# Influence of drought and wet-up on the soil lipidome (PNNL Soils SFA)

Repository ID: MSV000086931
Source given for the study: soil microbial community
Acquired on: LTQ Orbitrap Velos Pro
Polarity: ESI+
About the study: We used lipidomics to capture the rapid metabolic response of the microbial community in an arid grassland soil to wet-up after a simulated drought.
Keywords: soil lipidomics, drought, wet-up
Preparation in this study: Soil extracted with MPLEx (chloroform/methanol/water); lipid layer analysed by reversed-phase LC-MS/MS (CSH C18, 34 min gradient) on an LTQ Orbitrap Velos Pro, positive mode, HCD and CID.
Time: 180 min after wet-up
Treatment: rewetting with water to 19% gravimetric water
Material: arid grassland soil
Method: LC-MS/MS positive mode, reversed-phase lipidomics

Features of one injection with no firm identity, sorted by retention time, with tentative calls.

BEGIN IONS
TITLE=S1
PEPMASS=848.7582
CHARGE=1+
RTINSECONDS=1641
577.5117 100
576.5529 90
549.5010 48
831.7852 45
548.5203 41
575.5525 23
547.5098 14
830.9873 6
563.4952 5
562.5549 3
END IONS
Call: Best ion formula, uncertain: C53H100NO6+. What was isolated is the M+2 isotope of that ion.

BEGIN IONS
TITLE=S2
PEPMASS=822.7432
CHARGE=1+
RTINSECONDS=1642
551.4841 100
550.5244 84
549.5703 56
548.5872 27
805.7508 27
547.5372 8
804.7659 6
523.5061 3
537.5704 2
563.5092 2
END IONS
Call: Best ion formula, uncertain: C51H98NO6+. What was isolated is the M+2 isotope of that ion.

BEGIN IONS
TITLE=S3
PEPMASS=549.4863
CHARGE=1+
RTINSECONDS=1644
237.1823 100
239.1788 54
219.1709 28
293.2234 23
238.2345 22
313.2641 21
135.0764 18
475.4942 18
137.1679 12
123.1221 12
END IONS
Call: Composition C35H65O4+; not identified further. This scan alone may not settle the call.

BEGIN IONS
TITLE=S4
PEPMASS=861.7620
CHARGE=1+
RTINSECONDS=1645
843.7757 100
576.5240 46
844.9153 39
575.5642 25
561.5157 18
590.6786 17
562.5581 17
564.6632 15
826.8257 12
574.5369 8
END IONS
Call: Best ion formula, uncertain: C53H101N2O6+. Another ion of the same compound would help confirm this.

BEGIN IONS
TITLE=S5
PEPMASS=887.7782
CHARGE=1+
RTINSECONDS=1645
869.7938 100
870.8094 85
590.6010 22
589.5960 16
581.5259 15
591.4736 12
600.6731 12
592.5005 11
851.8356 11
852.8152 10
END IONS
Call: Best ion formula, uncertain: C55H103N2O6+. Another ion of the same compound would help confirm this.

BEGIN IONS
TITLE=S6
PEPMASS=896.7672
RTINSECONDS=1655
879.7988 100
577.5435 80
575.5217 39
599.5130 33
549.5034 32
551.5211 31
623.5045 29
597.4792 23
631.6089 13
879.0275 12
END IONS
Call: Composition C57H102NO6+; not identified further.

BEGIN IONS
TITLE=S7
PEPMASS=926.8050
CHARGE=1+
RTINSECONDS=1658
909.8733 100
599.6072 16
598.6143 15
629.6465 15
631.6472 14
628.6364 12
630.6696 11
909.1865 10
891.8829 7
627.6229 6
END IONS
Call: Best ion formula, uncertain: C59H106NO6+. What was isolated is the M+2 isotope of that ion.

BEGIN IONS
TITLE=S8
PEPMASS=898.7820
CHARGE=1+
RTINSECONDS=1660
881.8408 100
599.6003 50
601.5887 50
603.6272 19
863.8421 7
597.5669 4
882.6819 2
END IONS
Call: Composition C57H104NO6+; not identified further. This scan alone may not settle the call.

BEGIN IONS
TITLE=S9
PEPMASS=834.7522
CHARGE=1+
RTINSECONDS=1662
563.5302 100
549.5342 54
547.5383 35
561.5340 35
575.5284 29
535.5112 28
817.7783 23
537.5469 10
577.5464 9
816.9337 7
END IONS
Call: Composition C52H100NO6+; not identified further. This scan alone may not settle the call.

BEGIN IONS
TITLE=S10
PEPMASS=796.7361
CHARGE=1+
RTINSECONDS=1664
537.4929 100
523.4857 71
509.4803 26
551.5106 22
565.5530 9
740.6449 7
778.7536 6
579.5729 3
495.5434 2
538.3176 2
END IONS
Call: Composition C49H98NO6+; not identified further.

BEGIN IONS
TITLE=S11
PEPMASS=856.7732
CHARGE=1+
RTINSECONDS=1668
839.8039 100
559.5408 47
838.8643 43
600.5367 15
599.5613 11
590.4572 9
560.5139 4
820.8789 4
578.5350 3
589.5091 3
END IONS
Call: Best ion formula, uncertain: C55H102NO5+.

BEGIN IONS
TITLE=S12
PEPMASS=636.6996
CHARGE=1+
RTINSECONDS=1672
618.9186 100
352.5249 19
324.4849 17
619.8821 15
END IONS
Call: Reads as inorganic or metal-containing ion. This scan alone may not settle the call. (p = 0.78)

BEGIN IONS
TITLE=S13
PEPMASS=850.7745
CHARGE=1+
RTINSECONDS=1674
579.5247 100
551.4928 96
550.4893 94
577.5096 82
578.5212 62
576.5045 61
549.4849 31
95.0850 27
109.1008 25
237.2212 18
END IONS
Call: Composition C53H102NO6+; not identified further. What was isolated is the M+2 isotope of that ion.

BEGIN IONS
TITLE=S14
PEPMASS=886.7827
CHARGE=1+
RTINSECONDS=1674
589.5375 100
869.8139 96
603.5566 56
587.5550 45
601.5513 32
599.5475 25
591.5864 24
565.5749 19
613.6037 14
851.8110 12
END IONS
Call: Composition C56H104NO6+; not identified further.

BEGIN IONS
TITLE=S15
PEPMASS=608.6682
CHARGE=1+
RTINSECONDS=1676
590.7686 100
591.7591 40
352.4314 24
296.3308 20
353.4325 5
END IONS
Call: Best ion formula, uncertain: C41H86NO+. This scan alone may not settle the call.

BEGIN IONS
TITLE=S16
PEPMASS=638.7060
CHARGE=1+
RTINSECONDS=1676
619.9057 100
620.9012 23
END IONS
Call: Reads as inorganic or metal-containing ion. This scan alone may not settle the call. (p = 0.78)

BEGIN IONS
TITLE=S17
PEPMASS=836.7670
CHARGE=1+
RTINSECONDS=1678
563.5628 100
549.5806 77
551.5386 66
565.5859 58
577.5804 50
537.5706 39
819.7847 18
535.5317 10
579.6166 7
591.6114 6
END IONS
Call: Best ion formula, uncertain: C52H102NO6+.

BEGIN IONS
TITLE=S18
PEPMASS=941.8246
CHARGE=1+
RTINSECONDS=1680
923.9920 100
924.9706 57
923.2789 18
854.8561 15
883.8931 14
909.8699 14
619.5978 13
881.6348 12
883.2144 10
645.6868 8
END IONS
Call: Best ion formula, uncertain: C59H109N2O6+. Another ion of the same compound would help confirm this.

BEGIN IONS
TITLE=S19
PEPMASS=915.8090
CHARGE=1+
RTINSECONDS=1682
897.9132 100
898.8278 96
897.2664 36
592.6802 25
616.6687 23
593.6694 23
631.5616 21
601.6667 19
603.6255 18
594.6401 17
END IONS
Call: Best ion formula, uncertain: C57H107N2O6+. Another ion of the same compound would help confirm this.

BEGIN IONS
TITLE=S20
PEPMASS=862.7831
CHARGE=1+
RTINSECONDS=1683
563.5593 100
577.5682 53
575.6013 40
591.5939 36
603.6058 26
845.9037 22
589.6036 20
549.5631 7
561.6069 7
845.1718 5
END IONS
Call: Best ion formula, uncertain: C54H104NO6+.

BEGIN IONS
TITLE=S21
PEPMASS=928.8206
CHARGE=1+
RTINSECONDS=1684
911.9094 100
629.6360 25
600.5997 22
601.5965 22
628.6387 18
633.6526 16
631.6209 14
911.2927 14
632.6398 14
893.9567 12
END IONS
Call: Best ion formula, uncertain: C59H108NO6+. What was isolated is the M+2 isotope of that ion.

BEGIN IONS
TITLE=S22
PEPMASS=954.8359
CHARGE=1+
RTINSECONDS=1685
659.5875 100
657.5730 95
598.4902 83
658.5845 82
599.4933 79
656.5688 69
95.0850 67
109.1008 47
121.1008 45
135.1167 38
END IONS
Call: Best ion formula, uncertain: C61H110NO6+. What was isolated is the M+2 isotope of that ion.

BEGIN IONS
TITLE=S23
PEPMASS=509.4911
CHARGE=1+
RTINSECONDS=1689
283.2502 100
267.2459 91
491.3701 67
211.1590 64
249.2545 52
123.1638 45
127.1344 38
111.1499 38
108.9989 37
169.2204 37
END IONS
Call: Formula: undetermined. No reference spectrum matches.

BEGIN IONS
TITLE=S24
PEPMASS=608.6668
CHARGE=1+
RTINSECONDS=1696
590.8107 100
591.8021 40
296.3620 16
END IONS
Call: Reads as inorganic or metal-containing ion. This scan alone may not settle the call. (p = 0.78)

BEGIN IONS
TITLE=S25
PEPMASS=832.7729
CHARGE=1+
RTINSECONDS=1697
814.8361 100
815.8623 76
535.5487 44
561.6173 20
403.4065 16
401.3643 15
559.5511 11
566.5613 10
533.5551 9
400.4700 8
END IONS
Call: Best ion formula, uncertain: C53H102NO5+.

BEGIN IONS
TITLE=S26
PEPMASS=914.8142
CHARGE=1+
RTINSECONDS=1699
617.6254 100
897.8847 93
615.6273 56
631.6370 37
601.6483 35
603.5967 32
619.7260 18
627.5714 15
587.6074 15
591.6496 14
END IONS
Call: Best ion formula, uncertain: C58H108NO6+.

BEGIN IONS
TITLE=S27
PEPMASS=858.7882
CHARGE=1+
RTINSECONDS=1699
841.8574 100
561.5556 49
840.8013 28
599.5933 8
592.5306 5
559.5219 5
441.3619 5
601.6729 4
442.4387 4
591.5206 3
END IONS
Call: Best ion formula, uncertain: C55H104NO5+. This scan alone may not settle the call.

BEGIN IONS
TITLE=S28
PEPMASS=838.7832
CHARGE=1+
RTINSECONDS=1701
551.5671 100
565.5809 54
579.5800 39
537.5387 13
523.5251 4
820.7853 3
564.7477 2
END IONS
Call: Best ion formula, uncertain: C52H104NO6+. This scan alone may not settle the call.

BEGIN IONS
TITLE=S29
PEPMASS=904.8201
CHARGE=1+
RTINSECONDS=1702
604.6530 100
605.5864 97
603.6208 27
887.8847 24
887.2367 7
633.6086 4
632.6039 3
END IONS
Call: Best ion formula, uncertain: C57H108NO6+. What was isolated is the M+2 isotope of that ion.

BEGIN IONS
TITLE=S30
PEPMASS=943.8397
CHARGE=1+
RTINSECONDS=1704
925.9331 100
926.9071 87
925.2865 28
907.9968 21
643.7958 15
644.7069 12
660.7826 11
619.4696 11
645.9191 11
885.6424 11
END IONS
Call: Best ion formula, uncertain: C59H111N2O6+. Another ion of the same compound would help confirm this.
